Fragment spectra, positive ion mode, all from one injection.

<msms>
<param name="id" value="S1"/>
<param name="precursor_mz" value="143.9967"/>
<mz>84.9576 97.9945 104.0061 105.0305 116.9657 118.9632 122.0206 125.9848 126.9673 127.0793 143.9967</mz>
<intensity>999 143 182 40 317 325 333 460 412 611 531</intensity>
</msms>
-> Likely inorganic or metal-containing ion. This scan alone may not settle the call. Estimated probability 0.66. Elutes at 2.2 min.

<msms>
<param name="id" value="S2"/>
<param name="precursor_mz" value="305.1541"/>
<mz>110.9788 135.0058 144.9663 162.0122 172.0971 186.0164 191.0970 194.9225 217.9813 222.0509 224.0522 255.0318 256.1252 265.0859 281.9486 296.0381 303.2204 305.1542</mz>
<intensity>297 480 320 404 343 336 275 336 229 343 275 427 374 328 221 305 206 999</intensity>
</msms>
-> Tentative composition C19H22NaO2+. This ion alone may not settle the call. Some main peaks are unassigned, so the spectrum may be mixed. Elutes at 3.7 min.

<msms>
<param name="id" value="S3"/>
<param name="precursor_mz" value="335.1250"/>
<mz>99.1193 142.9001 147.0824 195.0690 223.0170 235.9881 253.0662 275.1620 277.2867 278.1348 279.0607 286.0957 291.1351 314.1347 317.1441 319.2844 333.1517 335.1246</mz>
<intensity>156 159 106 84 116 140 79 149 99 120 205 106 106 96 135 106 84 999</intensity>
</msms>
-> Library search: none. Formula: undetermined. Neutral losses: CO2 to 291.1351, C4H8 to 279.0607. Elutes at 6.4 min.

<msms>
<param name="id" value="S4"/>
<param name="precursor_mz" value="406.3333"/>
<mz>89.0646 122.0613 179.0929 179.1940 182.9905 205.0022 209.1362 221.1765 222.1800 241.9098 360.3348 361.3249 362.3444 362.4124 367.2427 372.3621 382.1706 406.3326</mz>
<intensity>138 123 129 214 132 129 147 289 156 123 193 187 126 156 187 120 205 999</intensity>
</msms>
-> Tentative composition C25H44NO3+. This scan alone may not settle the call. Some main peaks are unassigned, so the spectrum may be mixed. Elutes at 8.8 min.

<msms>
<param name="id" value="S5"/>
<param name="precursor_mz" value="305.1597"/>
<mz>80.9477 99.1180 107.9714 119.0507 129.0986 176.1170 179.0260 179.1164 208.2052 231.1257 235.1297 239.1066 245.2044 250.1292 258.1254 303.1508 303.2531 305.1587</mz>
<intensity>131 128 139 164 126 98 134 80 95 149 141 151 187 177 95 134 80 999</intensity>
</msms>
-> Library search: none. Formula: undetermined. Neutral losses: C5H7NO3 to 176.1170. Fragments with one fitting formula: 99.1180 C7H15+. Elutes at 9.2 min.

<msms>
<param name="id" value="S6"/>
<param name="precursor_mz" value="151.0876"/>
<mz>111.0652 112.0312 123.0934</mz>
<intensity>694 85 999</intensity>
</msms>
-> Tentative composition C8H11N2O+. Estimated probability 0.64. Elutes at 9.2 min.
Structure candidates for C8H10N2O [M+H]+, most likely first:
- 2-ethenyl-6-methyl-4H-pyrimidine-1-carbaldehyde, C=CC1=NCC=C(C)N1C=O (0.26)
- something else (0.74)

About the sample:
Organism or sample type: Pan troglodytes
Acquired on: maXis
Preparation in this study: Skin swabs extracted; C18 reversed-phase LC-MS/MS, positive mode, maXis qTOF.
Sample: method: C18 reversed-phase, positive mode, maXis; material: skin swab
Data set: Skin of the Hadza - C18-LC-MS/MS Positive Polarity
